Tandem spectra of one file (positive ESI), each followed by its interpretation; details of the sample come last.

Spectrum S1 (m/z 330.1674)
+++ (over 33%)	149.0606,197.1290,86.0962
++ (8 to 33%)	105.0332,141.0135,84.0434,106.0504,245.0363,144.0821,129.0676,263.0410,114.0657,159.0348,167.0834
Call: Low-mass fragments fit 144.0821 C10H10N+, 114.0657 C4H8N3O+, 106.0504 C3H8NO3+, 86.0962 C5H12N+. Formula candidates: C14H24N3O6+, score 0.24. Retention time: 1.1 min.

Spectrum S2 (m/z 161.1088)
+++ (over 33%)	144.0819 [C10H10N+ (NH3 lost)],143.0733 [C10H9N+•]
++ (8 to 33%)	117.0693 [C9H9+ (CH4N2 lost)],115.0542 [C9H7+ (CH6N2 lost)],155.0615,145.0851,105.0382
+ (up to 8%)	91.0539 [C7H7+ (C3H6N2 lost)],156.0652,116.0542,145.0655,77.0404,89.0383,128.0504
Call: Likely Tryptamine, NCCc1c[nH]c2ccccc12 (C10H12N2, [M+H]+). Class: Indoles and derivatives. Retention time: 1.3 min.
Candidates for C10H12N2 [M+H]+, with the chance of each: Tryptamine, NCCc1c[nH]c2ccccc12, p=0.83; something else, p=0.17

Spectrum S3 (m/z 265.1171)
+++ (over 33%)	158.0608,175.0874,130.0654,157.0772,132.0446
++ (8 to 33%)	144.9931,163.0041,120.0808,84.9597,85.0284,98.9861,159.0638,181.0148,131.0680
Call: Low-mass fragments fit 130.0654 C9H8N+, 120.0808 C8H10N+, 85.0284 C4H5O2+. Retention time: 2.1 min.

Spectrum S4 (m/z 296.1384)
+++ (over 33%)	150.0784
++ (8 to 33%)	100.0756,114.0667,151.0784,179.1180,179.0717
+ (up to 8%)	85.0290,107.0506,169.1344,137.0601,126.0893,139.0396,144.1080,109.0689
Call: Mass differences fit C6H10O4 to 150.0784. Low-mass fragments fit 85.0290 C4H5O2+. Retention time: 0.8 min.

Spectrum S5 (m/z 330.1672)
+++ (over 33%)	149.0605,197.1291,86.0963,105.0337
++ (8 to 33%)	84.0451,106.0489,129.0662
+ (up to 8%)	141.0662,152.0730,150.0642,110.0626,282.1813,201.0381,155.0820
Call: Low-mass fragments fit 86.0963 C5H12N+, 84.0451 C4H6NO+. Formula candidates: C14H24N3O6+, score 0.27. Retention time: 1.5 min.

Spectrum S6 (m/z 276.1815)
+++ (over 33%)	120.0811 [C8H10N+ (C5H16O5 lost)]
++ (8 to 33%)	132.0661 [C5H10NO3+ (C8H16O2 lost)],85.0281 [C4H5O2+ (C9H21NO3 lost)],103.0544 [C8H7+ (C5H19NO5 lost)],86.0595 [C4H8NO+ (C9H18O4 lost)],113.0604 [C6H9O2+ (C7H17NO3 lost)]
+ (up to 8%)	276.1806 [C13H26NO5+ precursor],144.1007,110.0716,91.0552,274.1642,217.1060,93.0716,95.0460
Call: Likely the lipid CAR 6:0;O (C13H25NO5, [M+H]+). Retention time: 0.8 min.

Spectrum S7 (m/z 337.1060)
+++ (over 33%)	254.0352,228.0559,210.0450,192.0348,236.0254
++ (8 to 33%)	174.0241,272.0454,218.0134,127.0761 [C7H11O2+],296.0577,258.9642,144.0818,255.0379,250.9377
Call: Tentatively Diethylene glycol dibenzoate, O=C(OCCOCCOC(=O)c1ccccc1)c1ccccc1 (C18H18O5, [M+Na]+). Another ion of the same compound would help confirm this. Retention time: 1.4 min.

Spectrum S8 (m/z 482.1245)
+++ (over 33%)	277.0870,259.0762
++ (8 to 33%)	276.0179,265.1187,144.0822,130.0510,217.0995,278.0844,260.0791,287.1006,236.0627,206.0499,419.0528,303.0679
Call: Low-mass fragments fit 144.0822 C10H10N+, 130.0510 C5H8NO3+. Formula candidates: C20H24N3O9S+, score 0.09. Retention time: 1.6 min.

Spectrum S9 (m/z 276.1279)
+++ (over 33%)	135.0810 [C9H11O+ (C3H11NO3S lost)],163.0766 [C10H11O2+ (C2H11NO2S lost)]
++ (8 to 33%)	121.0658 [C8H9O+ (C4H13NO3S lost)],93.0696 [C7H9+ (C5H13NO4S lost)],117.0704 [C9H9+ (C3H13NO4S lost)],181.0874 [C10H13O3+ (C2H9NOS lost)],107.0497 [C7H7O+ (C5H15NO3S lost)],107.0853 [C8H11+ (C4H11NO4S lost)],148.1128,91.0538 [C7H7+ (C5H15NO4S lost)],136.0857,153.0921 [C9H13O2+ (C3H9NO2S lost)],145.0655 [C10H9O+ (C2H13NO3S lost)]
+ (up to 8%)	79.0552 [C6H7+ (C6H15NO4S lost)]
Call: Tentative composition C12H22NO4S+. Retention time: 2.7 min.

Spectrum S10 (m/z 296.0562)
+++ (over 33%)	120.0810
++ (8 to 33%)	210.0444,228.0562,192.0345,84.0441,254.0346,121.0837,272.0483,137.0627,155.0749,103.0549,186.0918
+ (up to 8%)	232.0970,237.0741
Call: Likely calcium adduct ion: CaC10H14N3O5+. Retention time: 1.4 min.

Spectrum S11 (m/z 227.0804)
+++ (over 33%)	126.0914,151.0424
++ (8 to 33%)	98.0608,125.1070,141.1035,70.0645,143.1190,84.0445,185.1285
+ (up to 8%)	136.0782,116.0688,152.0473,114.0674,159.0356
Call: The ion is C11H12N2NaO2+. Another ion of the same compound would help confirm this. Retention time: 0.8 min.

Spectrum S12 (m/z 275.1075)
+++ (over 33%)	116.0707 [C5H10NO2+ (C6H9NO2S lost)],105.0706 [C8H9+ (C3H10N2O4S lost)],151.0763 [C9H11O2+ (C2H8N2O2S lost)]
++ (8 to 33%)	133.0656 [C9H9O+ (C2H10N2O3S lost)],104.0527 [C4H10NS+ (C7H9NO4 lost)],234.9527,70.0641,179.0706 [C10H11O3+ (CH8N2OS lost)],109.0653 [C7H9O+ (C4H10N2O3S lost)],91.0542 [C7H7+ (C4H12N2O4S lost)],161.0968,117.0711,124.0865,204.0443
Call: C11H19N2O4S+; most likely C11H18N2O4S as [M+H]+. No structure assigned. This scan alone may not settle the call. Retention time: 2.5 min.
Candidates for C11H18N2O4S [M+H]+, with the chance of each: CSCCC(NC=O)C(=O)N1CCCC1C(=O)O (in silico), p=0.15; something else, p=0.85

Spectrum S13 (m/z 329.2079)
+++ (over 33%)	168.1032 [C9H14NO2+ (C7H15NO3 lost)]
++ (8 to 33%)	329.2075 [C16H29N2O5+ precursor],149.0608 [C9H9O2+ (C7H20N2O3 lost)],162.1143,103.0387 [C4H7O3+],186.1137 [C9H16NO3+ (C7H13NO2 lost)],169.1060
+ (up to 8%)	152.0721 [C8H10NO2+ (C8H19NO3 lost)],140.1084 [C8H14NO+ (C8H15NO4 lost)],144.1033 [C7H14NO2+ (C9H15NO3 lost)],203.0607,270.1342 [C13H20NO5+ (C3H9N lost)],105.0347 [C7H5O+],185.0475
Call: C16H29N2O5+; most likely C16H28N2O5 as [M+H]+. No structure assigned. Retention time: 2.3 min.
Candidates for C16H28N2O5 [M+H]+, with the chance of each: C[N+](C)(C)CC(CC(=O)[O-])OC(=O)CCC(=O)N1CCCCC1 (in silico), p=0.17; something else, p=0.83

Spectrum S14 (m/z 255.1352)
+++ (over 33%)	148.1127 [C10H14N+ (C2H5NO4 lost)],121.0294 [C7H5O2+ (C5H14N2O2 lost)]
++ (8 to 33%)	175.1241 [C11H15N2+ (CH4O4 lost)],130.0501 [C5H8NO3+ (C7H11NO lost)],84.0809 [C5H10N+ (C7H9NO4 lost)],133.0895 [C9H11N+•],84.0441 [C4H6NO+ (C8H13NO3 lost)],134.0969 [C9H12N+ (C3H7NO4 lost)],146.0969 [C10H12N+ (C2H7NO4 lost)],81.0335 [C5H5O+ (C7H14N2O3 lost)],120.0813 [C8H10N+ (C4H9NO4 lost)]
+ (up to 8%)	149.1137,158.0978 [C11H12N+ (CH7NO4 lost)],176.1100
Call: C12H19N2O4+; most likely C12H18N2O4 as [M+H]+. No structure assigned. Retention time: 0.7 min.
Candidates for C12H18N2O4 [M+H]+, with the chance of each: pyrraline, NC(CCCCn1c(C=O)ccc1CO)C(=O)O, p=0.30; something else, p=0.70

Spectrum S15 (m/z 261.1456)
+++ (over 33%)	86.0962 [C5H12N+ (C6H9NO5 lost)],84.0441 [C4H6NO+ (C7H15NO4 lost)],84.0802 [C5H10N+ (C6H11NO5 lost)],198.1133 [C10H16NO3+ (CH5NO2 lost)],188.0716,196.1702,130.0506 [C5H8NO3+ (C6H13NO2 lost)]
++ (8 to 33%)	132.1039,146.0602 [C9H8NO+ (C2H13NO4 lost)],130.0874 [C6H12NO2+ (C5H9NO3 lost)],170.1180 [C9H16NO2+ (C2H5NO3 lost)],142.0508 [C6H8NO3+ (C5H13NO2 lost)],198.9982,244.1187 [C11H18NO5+ (NH3 lost)]
Call: [M+H]+ of C11H20N2O5; probably gamma-Glutamylleucine, CC(C)CC(NC(=O)CCC(N)C(=O)O)C(=O)O or a near isomer. Class: Carboxylic acids and derivatives. Retention time: 0.9 min.
Candidates for C11H20N2O5 [M+H]+, with the chance of each: gamma-Glutamylleucine, CC(C)CC(NC(=O)CCC(N)C(=O)O)C(=O)O, p=0.25; CC(C)CC(NC(CCC(N)=O)C(=O)O)C(=O)O, p=0.19; gamma-Glu-Ile, CCC(C)C(NC(=O)CCC(N)C(=O)O)C(=O)O, p=0.11; something else, p=0.45

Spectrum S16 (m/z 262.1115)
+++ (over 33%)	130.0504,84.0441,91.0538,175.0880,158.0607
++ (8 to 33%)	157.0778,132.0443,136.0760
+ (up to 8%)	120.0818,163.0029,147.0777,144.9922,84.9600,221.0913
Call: Low-mass fragments fit 130.0504 C5H8NO3+, 120.0818 C8H10N+, 84.0441 C4H6NO+. Retention time: 2.0 min.

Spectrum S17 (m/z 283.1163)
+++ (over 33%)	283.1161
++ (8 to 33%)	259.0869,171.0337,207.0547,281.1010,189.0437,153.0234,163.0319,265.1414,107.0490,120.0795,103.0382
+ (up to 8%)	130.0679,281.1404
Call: Low-mass fragments fit 103.0382 C4H7O3+. Retention time: 2.8 min.

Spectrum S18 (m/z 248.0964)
+++ (over 33%)	107.0493 [C7H7O+ (C3H11NO3S lost)]
++ (8 to 33%)	79.0546 [C6H7+ (C4H11NO4S lost)],135.0442 [C8H7O2+ (C2H11NO2S lost)],83.0492 [C5H7O+ (C5H11NO3S lost)],126.0913,111.0437 [C6H7O2+ (C4H11NO2S lost)],86.0968,137.0462,153.0563,119.0171 [C4H7O2S+ (C6H11NO2 lost)],151.0756 [C9H11O2+ (CH7NO2S lost)],155.0699 [C8H11O3+ (C2H7NOS lost)],144.0481,105.0444
Call: Tentative composition C10H18NO4S+. Retention time: 0.6 min.

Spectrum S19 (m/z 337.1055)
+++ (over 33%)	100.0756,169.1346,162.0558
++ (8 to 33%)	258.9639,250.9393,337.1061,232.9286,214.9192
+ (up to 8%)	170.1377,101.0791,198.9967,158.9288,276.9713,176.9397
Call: Tentative composition C18H18NaO5+. Another ion of the same compound would help confirm this. Much of the strong signal is not assigned to this ion. Retention time: 2.4 min.

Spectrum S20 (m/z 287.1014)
+++ (over 33%)	287.0995 [C13H16N2NaO4+ precursor],151.0482 [C5H8N2NaO2+ (C8H8O2 lost)]
++ (8 to 33%)	130.0501 [C5H8NO3+ (C8H8NNaO lost)],105.0335 [C7H5O+ (C6H11N2NaO3 lost)],270.0743 [C13H13NNaO4+ (NH3 lost)],123.0541 [C4H8N2NaO+ (C9H8O3 lost)],169.0610 [C7H9N2O3+ (C6H7NaO lost)],210.0475,228.0565,152.0333 [C5H7NNaO3+ (C8H9NO lost)],84.0436 [C4H6NO+],85.0649 [C5H9O+],159.0426 [C8H8NaO2+ (C5H8N2O2 lost)],192.0344
Call: Tentatively Phenylacetylglutamine, NC(=O)CCC(NC(=O)Cc1ccccc1)C(=O)O (C13H16N2O4, [M+Na]+). Class: Carboxylic acids and derivatives. Retention time: 1.6 min.
Candidates for C13H16N2O4 [M+Na]+, with the chance of each: Phenylacetylglutamine, NC(=O)CCC(NC(=O)Cc1ccccc1)C(=O)O, p=0.54; something else, p=0.46

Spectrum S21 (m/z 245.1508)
+++ (over 33%)	130.0503 [C5H8NO3+ (piece *C(CCC(N)=O)C(=O)O)],84.0441 [C4H6NO+ (C7H15NO3 lost)]
++ (8 to 33%)	147.0767 [C5H11N2O3+ (piece *NC(CCC(N)=O)C(=O)O)],129.0659 [C5H9N2O2+ (C6H12O2 lost)],86.0965 [C5H12N+ (C6H9NO4 lost)]
+ (up to 8%)	116.1070 [C6H14NO+ (piece *NC(=O)CCCCC)],131.0528,180.1374,83.0596 [C4H7N2+ (C7H14O4 lost)],102.0560 [C4H8NO2+ (C7H13NO2 lost)],101.0711,210.1498,133.1026,132.1035
Call: Likely hexanoylglutamine, CCCCCC(=O)NC(CCC(N)=O)C(=O)O (C11H20N2O4, [M+H]+). Class: Carboxylic acids and derivatives. Retention time: 2.6 min.
Candidates for C11H20N2O4 [M+H]+, with the chance of each: hexanoylglutamine, CCCCCC(=O)NC(CCC(N)=O)C(=O)O, p=0.76; something else, p=0.24

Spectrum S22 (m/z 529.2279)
+++ (over 33%)	265.1183 [C13H17N2O4+],130.0503 [C5H8NO3+],287.1014
++ (8 to 33%)	147.0770 [C5H11N2O3+],266.1216,136.0760 [C8H10NO+],248.0927 [C13H14NO4+]
+ (up to 8%)	129.0660 [C5H9N2O2+],247.1085 [C13H15N2O3+],288.1039,131.0541,309.0820,270.0741,91.0541
Call: Tentative composition C26H33N4O8+. Retention time: 1.9 min.

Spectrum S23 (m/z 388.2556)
+++ (over 33%)	133.0867 [C6H13O3+ (piece *CCOCCOCCO)],89.0600 [C4H9O2+ (piece *CCOCCO)],177.1133 [C8H17O4+ (piece *CCOCCOCCOCCO)]
++ (8 to 33%)	197.1179 [C11H17O3+ (C5H21NO6 lost)],179.1080 [C11H15O2+],99.0440 [C5H7O2+],371.2296 [C16H35O9+ (NH3 lost)],177.0568,195.0903 [C10H13NO3+•],201.1642 [C15H21+ (CH17NO9 lost)],135.1151,268.0511,285.1024,103.0403 [C4H7O3+]
Call: Likely Octaethylene glycol, OCCOCCOCCOCCOCCOCCOCCOCCO (C16H34O9, [M+NH4]+). Retention time: 2.8 min.
Candidates for C16H34O9 [M+NH4]+, with the chance of each: Octaethylene glycol, OCCOCCOCCOCCOCCOCCOCCOCCO, p=0.83; something else, p=0.17

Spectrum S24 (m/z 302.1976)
+++ (over 33%)	81.0696 [C6H9+],99.0806 [C6H11O+],159.0928,302.1975 [C15H28NO5+ precursor]
++ (8 to 33%)	132.0811 [C9H10N+ (C6H18O5 lost)],144.1021 [C7H14NO2+ (C8H14O3 lost)],85.0289 [C4H5O2+],243.1229 [C12H19O5+ (C3H9N lost)],170.0606,130.0653 [C9H8N+ (C6H20O5 lost)]
+ (up to 8%)	144.0823 [C10H10N+ (C5H18O5 lost)],160.0952,79.0535 [C6H7+],285.1237
Call: Tentative composition C15H28NO5+. This scan alone may not settle the call. Retention time: 2.8 min.

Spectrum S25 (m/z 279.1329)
+++ (over 33%)	279.1333 [C12H20N2NaO4+ precursor],119.0858 [C9H11+ (C3H9N2NaO4 lost)],137.0967 [C9H13O+ (C3H7N2NaO3 lost)],169.0587 [C5H10N2NaO3+ (C7H10O lost)],110.0712,151.0489 [C5H8N2NaO2+ (C7H12O2 lost)],109.0648 [C7H9O+ (C5H11N2NaO3 lost)],165.0914 [C10H13O2+ (C2H7N2NaO2 lost)],147.0816 [C10H11O+ (C2H9N2NaO3 lost)],161.0972 [C11H13O+ (CH7N2NaO3 lost)]
++ (8 to 33%)	152.0335 [C5H7NNaO3+ (C7H13NO lost)],130.0503 [C5H8NO3+ (C7H12NNaO lost)],156.0780 [C9H11NNa+ (C3H9NO4 lost)],125.0597 [C7H9O2+ (C5H11N2NaO2 lost)]
Call: C12H20N2NaO4+; most likely C12H20N2O4 as [M+Na]+. No structure assigned. Class: Carboxylic acids and derivatives. This scan alone may not settle the call. Retention time: 3.0 min.
Candidates for C12H20N2O4 [M+Na]+, with the chance of each: 5-amino-2-(hept-2-enoylamino)-5-oxopentanoic acid, CCCCC=CC(=O)NC(CCC(N)=O)C(=O)O (in silico), p=0.10; N(2)-[(2E)-3-methylhex-2-enoyl]-glutamine, CCCC(C)=CC(=O)NC(CCC(N)=O)C(=O)O, p=0.03; something else, p=0.87

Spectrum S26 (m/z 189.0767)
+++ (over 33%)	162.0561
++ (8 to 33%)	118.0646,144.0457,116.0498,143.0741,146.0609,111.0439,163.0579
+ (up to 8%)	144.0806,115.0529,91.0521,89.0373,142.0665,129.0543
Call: Tentative composition C8H13O5+. Another ion of the same compound would help confirm this. Much of the strong signal is not assigned to this ion. Retention time: 1.1 min.

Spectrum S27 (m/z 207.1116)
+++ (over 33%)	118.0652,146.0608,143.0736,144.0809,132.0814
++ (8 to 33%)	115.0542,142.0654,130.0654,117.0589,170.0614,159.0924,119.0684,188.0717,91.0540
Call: The ion is C9H16N2NaO2+. Another ion of the same compound would help confirm this. Much of the strong signal is not assigned to this ion. Retention time: 0.7 min.

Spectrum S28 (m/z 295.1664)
+++ (over 33%)	295.1670 [C15H23N2O4+ precursor],161.1086 [C10H13N2+ (C5H10O4 lost)]
++ (8 to 33%)	162.1107,258.9676,231.1150 [C13H15N2O2+ (C2H8O2 lost)]
+ (up to 8%)	175.0882 [C10H11N2O+ (C5H12O3 lost)],120.0825,276.9736,130.0607,114.0676,233.9683,91.0535,136.0785,173.0515
Call: Tentative composition C15H23N2O4+. This scan alone may not settle the call. Retention time: 2.0 min.

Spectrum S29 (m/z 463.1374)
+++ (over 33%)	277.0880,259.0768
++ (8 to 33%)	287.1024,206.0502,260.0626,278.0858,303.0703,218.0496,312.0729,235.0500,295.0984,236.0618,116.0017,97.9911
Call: Mass differences fit C6H8O6 to 287.1024. Formula candidates: C22H27N2O5S2+, score 0.10. Retention time: 1.9 min.

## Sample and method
Species: Homo sapiens
Instrument: impact
Study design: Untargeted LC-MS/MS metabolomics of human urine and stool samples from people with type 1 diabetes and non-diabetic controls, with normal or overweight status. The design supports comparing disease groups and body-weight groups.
Material: Urine
Clinical group: type 1 diabetes
Method: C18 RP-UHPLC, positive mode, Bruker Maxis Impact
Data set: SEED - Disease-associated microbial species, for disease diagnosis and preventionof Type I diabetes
